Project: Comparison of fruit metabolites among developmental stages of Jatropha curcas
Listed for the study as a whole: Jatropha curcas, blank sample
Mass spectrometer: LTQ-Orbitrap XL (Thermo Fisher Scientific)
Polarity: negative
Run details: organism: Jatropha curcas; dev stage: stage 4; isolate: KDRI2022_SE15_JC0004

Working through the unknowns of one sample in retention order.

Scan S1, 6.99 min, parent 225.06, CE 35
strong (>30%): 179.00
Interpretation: Ion formula probably C7H13O8-. This ion alone may not settle the call.

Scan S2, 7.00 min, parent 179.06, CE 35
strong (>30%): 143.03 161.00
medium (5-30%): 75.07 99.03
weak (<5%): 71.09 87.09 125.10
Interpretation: Ion formula probably C6H11O6-. This scan alone may not settle the call.

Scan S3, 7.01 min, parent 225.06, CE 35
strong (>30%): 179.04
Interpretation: Ion formula probably C7H13O8-. This ion alone may not settle the call.

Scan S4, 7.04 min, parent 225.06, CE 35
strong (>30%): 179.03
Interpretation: Ion formula probably C7H13O8-. This ion alone may not settle the call.

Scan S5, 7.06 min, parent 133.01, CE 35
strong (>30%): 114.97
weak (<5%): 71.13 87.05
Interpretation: Ion formula probably C4H5O5-. This scan alone may not settle the call.

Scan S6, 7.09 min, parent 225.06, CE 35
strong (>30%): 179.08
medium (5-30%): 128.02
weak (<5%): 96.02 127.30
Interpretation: Ion formula probably C7H13O8-. This ion alone may not settle the call.

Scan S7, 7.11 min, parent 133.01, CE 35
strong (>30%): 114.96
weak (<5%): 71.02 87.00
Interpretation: Ion formula probably C4H5O5-. This scan alone may not settle the call.

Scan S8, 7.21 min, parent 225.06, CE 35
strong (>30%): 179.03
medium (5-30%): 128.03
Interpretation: Ion formula probably C7H13O8-. This scan alone may not settle the call.

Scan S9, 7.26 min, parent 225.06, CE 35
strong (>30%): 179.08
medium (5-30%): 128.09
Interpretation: Ion formula probably C7H13O8-. This scan alone may not settle the call.

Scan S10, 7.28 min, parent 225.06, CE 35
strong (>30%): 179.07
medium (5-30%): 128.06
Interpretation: Ion formula probably C7H13O8-. This scan alone may not settle the call.

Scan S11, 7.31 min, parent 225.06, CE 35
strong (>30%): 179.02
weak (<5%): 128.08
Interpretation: Ion formula probably C7H13O8-. This scan alone may not settle the call.

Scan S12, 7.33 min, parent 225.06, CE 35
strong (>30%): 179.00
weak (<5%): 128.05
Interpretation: Ion formula probably C7H13O8-. This scan alone may not settle the call.

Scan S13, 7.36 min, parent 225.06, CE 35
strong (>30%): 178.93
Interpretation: Ion formula probably C7H13O8-. This scan alone may not settle the call.

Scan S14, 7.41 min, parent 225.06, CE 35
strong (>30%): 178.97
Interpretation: Ion formula probably C7H13O8-. This scan alone may not settle the call.

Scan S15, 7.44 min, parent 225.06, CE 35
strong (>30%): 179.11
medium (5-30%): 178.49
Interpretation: Ion formula probably C7H13O8-. This scan alone may not settle the call.

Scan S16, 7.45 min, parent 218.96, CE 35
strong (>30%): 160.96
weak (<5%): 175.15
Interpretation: The ion is C8H5Cl2O3-. This scan alone may not settle the call.

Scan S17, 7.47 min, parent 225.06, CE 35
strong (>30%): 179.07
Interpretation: Ion formula probably C7H13O8-. This scan alone may not settle the call.

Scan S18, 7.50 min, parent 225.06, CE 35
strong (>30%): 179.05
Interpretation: Ion formula probably C7H13O8-. This scan alone may not settle the call.

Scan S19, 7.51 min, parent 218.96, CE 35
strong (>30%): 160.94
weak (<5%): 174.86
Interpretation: Ion formula probably C8H5Cl2O3-. This scan alone may not settle the call.

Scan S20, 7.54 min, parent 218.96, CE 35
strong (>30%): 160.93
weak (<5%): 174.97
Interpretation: Ion formula probably C8H5Cl2O3-. This scan alone may not settle the call.

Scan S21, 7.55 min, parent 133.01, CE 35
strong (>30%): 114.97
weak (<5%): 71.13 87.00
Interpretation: Ion formula probably C4H5O5-. This scan alone may not settle the call.

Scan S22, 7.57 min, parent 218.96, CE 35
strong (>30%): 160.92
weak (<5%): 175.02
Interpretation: Ion formula probably C8H5Cl2O3-. This scan alone may not settle the call.

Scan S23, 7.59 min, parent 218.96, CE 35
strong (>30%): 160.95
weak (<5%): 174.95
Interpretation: Ion formula probably C8H5Cl2O3-. This scan alone may not settle the call.

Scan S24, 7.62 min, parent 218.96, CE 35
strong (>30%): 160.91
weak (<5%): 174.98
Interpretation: Ion formula probably C8H5Cl2O3-. This scan alone may not settle the call.

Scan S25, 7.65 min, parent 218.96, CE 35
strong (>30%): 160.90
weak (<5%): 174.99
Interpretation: The ion is C8H5Cl2O3-. This scan alone may not settle the call.

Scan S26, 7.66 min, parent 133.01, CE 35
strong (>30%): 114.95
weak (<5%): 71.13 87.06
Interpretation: The ion is C4H5O5-. This scan alone may not settle the call.

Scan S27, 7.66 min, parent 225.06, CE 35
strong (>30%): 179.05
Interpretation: Ion formula probably C7H13O8-. This ion alone may not settle the call.

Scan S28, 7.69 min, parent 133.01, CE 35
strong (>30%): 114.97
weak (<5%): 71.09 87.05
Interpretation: The ion is C4H5O5-. This scan alone may not settle the call.

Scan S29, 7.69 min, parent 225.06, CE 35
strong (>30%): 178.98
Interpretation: Ion formula probably C7H13O8-. This ion alone may not settle the call.

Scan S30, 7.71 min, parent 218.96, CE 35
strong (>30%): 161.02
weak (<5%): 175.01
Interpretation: Ion formula probably C8H5Cl2O3-. This scan alone may not settle the call.

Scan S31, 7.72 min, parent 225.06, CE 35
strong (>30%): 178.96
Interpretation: Ion formula probably C7H13O8-. This ion alone may not settle the call.

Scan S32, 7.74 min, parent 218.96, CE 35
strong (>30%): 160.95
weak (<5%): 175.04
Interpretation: Ion formula probably C8H5Cl2O3-.

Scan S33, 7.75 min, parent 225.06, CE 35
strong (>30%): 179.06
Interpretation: The ion is C7H13O8-. This ion alone may not settle the call.

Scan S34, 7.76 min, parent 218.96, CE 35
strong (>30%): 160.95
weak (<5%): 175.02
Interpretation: The ion is C8H5Cl2O3-. This scan alone may not settle the call.
